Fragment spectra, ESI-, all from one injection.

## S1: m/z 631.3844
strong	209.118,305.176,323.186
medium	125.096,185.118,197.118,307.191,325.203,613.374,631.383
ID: Ion C36H55O9-, likely [M-H]- of C36H56O9; structure open. Energy setting: 27.5.

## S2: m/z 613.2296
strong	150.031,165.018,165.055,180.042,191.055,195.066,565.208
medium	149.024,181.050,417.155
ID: Small ions: 150.031 C6H4N3O2-. No confident formula. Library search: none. Energy setting: 27.5.

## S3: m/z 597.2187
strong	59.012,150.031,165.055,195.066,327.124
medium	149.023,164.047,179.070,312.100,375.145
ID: Small ions: 150.031 C6H4N3O2-. No confident formula. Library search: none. Energy setting: 27.5.

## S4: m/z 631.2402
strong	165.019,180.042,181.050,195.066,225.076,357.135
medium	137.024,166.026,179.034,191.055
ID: Small ions: 166.026 C6H4N3O3-. Formula candidates: C33H35N4O9- (score 0.22, explains 100%). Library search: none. Energy setting: 27.5.

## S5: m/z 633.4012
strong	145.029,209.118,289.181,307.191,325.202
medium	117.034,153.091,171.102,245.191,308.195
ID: Ion formula probably C36H57O9-. Energy setting: 27.5.
Peak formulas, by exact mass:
- 245.191 C17H25O-
- 289.181 C18H25O3-
- 307.191 C18H27O4-
- 325.202 C18H29O5-

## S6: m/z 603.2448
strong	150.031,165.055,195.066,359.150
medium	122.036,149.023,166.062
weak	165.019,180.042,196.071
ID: Small ions: 150.031 C6H4N3O2-, 122.036 C5H4N3O-. No confident formula. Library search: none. Energy setting: 27.5.

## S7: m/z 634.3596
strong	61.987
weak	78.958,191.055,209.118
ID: Ion formula probably C34H52NO10-. Energy setting: 27.5.

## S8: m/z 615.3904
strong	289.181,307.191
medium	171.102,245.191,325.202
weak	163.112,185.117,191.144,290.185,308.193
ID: Ion formula probably C36H55O8-. Energy setting: 27.5.
Peak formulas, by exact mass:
- 171.102 C9H15O3-
- 191.144 C13H19O-
- 245.191 C17H25O-
- 289.181 C18H25O3-
- 307.191 C18H27O4-
- 325.202 C18H29O5-

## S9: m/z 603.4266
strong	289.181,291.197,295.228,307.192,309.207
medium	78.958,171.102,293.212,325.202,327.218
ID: Ion C36H59O7-, likely [M-H]- of C36H60O7; structure open. Energy setting: 27.5.
Peak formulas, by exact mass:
- 289.181 C18H25O3-
- 291.197 C18H27O3-
- 293.212 C18H29O3-
- 295.228 C18H31O3-
- 307.192 C18H27O4-
- 309.207 C18H29O4-
- 325.202 C18H29O5-
- 327.218 C18H31O5-

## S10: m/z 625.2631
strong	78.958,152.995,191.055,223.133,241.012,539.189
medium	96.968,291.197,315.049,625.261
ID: Ion C27H46O14P-, likely [M-H]- of C27H47O14P; structure open. Energy setting: 27.5.

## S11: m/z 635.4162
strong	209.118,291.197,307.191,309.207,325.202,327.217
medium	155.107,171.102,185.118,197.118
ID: Ion formula probably C36H59O9-. Energy setting: 27.5.
Peak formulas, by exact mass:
- 209.118 C12H17O3-
- 291.197 C18H27O3-
- 307.191 C18H27O4-
- 309.207 C18H29O4-
- 325.202 C18H29O5-
- 327.217 C18H31O5-

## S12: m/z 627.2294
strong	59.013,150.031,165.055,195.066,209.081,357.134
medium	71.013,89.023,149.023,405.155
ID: Small ions: 150.031 C6H4N3O2-. No confident formula. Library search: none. Energy setting: 27.5.

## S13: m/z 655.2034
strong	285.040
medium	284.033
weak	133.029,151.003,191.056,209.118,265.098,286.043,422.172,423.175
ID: Ion C33H35O14-, likely [M-H]- of C33H36O14; structure open. Likely class: Flavonoids. Energy setting: 27.5.
Peak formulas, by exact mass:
- 191.056 C7H11O6-
- 284.033 C15H8O6-•
- 285.040 C15H9O6-

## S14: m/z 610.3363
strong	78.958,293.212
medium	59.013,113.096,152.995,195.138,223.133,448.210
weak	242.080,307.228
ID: Tentatively the lipid LPC 18:2;O2 (C26H50NO9P, [M+CH3COO]-). Energy setting: 27.5.

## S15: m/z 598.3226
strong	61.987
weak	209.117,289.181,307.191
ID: Ion formula probably C30H48NO11-. Energy setting: 27.5.

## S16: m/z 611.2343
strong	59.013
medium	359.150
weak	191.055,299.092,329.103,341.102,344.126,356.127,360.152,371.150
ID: Ion formula probably C29H39O14-. Energy setting: 27.5.

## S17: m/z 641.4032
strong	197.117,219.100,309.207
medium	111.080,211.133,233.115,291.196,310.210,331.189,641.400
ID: No confident formula. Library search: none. Energy setting: 27.5.

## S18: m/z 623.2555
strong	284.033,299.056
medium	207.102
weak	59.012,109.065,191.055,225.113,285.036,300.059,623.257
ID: Ion formula probably C27H43O16-. Energy setting: 27.5.
Peak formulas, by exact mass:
- 284.033 C15H8O6-•
- 299.056 C16H11O6-
- 623.257 precursor

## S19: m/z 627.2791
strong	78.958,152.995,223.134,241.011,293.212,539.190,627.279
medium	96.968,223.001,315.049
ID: Ion formula probably C27H48O14P-. Energy setting: 27.5.
Peak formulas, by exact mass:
- 223.001 C6H8O7P-
- 223.134 C13H19O3-
- 241.011 C6H10O8P-
- 293.212 C18H29O3-
- 315.049 C9H16O10P-
- 539.190 C22H36O13P- (C5H12O lost)
- 627.279 precursor

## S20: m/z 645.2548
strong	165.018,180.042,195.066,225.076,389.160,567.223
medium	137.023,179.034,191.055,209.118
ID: Formula candidates: C27H42N4O12P- (score 0.20, explains 97%). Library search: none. Energy setting: 27.5.

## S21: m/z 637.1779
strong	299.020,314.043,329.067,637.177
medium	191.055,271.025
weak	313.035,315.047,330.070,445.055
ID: [M-H]- of C29H34O16; a weak lead is Ombuoside, COc1cc(O)c2c(=O)c(OC3OC(COC4OC(C)C(O)C(O)C4O)C(O)C(O)C3O)c(-c3ccc(OC)c(O)c3)oc2c1 or something close to it. Likely class: Flavonoids. Energy setting: 27.5.
Peak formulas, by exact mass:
- 314.043 C16H10O7-•
- 329.067 C17H13O7-
- 637.177 precursor

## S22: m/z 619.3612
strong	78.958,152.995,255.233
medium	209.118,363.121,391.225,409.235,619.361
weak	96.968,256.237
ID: Ion formula probably C31H56O10P-. The call may need more than this one scan. Energy setting: 27.5.

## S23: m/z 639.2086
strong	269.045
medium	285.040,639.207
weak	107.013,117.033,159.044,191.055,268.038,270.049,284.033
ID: Ion formula probably C33H35O13-. Energy setting: 27.5.
Peak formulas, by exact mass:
- 269.045 C15H9O5-
- 285.040 C15H9O6-
- 639.207 precursor

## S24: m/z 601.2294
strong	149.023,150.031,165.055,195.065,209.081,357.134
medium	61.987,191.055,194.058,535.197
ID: Small ions: 150.031 C6H4N3O2-. Formula candidates: C32H33N4O8- (score 0.10, explains 89%). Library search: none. Energy setting: 27.5.

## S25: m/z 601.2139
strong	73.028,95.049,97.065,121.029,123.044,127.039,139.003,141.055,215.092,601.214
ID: No confident formula. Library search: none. Energy setting: 27.5.

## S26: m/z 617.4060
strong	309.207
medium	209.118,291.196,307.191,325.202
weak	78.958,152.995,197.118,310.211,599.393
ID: Ion formula probably C36H57O8-. Energy setting: 27.5.
Peak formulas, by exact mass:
- 291.196 C18H27O3-
- 307.191 C18H27O4-
- 309.207 C18H29O4-
- 325.202 C18H29O5-

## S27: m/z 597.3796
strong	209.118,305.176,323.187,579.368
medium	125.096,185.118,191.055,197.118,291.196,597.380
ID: Ion formula probably C36H53O7-. Energy setting: 27.5.
Peak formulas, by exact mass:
- 185.118 C10H17O3-
- 197.118 C11H17O3-
- 305.176 C18H25O4-
- 323.187 C18H27O5-
- 597.380 precursor

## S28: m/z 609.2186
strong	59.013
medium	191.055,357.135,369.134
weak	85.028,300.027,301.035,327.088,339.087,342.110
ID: Ion formula probably C29H37O14-. Energy setting: 27.5.

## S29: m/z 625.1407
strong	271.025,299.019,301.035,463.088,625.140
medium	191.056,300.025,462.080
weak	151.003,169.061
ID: [M-H]- of C27H30O17; a weak lead is q-Gal-glu, O=c1c(OC2OC(CO)C(O)C(O)C2O)c(-c2ccc(O)c(O)c2)oc2cc(OC3OC(CO)C(O)C(O)C3O)cc(O)c12 or something close to it. Likely class: Flavonoids. Energy setting: 27.5.
Peak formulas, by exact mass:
- 191.056 C7H11O6-
- 462.080 C21H18O12-•
- 463.088 C21H19O12-
- 625.140 precursor
Candidates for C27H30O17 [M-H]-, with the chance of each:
- q-Gal-glu, O=c1c(OC2OC(CO)C(O)C(O)C2O)c(-c2ccc(O)c(O)c2)oc2cc(OC3OC(CO)C(O)C(O)C3O)cc(O)c12: 0.64
- COC1OC(Oc2cc(O)c3c(=O)c(OC4OC(CO)C(O)C(O)C4O)c(-c4ccc(O)c(O)c4)oc3c2)C(O)C(O)C1O: 0.04
- none of these: 0.32

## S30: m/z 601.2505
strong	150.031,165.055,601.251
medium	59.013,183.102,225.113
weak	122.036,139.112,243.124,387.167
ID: Small ions: 150.031 C6H4N3O2-, 122.036 C5H4N3O-. No confident formula. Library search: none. Energy setting: 27.5.

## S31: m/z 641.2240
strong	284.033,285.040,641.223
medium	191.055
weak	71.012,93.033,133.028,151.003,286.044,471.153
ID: Ion formula probably C33H37O13-. Energy setting: 27.5.
Peak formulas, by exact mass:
- 284.033 C15H8O6-•
- 285.040 C15H9O6-
- 641.223 precursor

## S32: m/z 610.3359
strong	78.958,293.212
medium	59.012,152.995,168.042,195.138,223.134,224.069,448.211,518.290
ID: Tentatively the lipid LPC 18:2;O2 (C26H50NO9P, [M+CH3COO]-). Energy setting: 27.5.
Peak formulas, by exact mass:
- 223.134 C13H19O3-
- 224.069 C7H15NO5P-
- 293.212 C18H29O3-
- 448.211 C20H35NO8P-
- 518.290 C25H45NO8P- (C3H8O3 lost)

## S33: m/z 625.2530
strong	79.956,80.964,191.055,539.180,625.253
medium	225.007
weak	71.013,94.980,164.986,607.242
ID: Ion C27H45O14S-, likely [M-H]- of C27H46O14S; structure open. Energy setting: 27.5.

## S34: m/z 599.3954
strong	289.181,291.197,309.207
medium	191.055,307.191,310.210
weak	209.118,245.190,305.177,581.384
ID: Ion formula probably C36H55O7-. Energy setting: 27.5.
Peak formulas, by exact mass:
- 289.181 C18H25O3-
- 291.197 C18H27O3-
- 305.177 C18H25O4-
- 307.191 C18H27O4-
- 309.207 C18H29O4-
- 581.384 C36H53O6- (H2O lost)

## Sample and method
Species named by the depositors: Lonicera japonica
Acquired on: Q Exactive
Project: Reference metabolome of Lonicera japonica, several tissues, redundant spectra removed
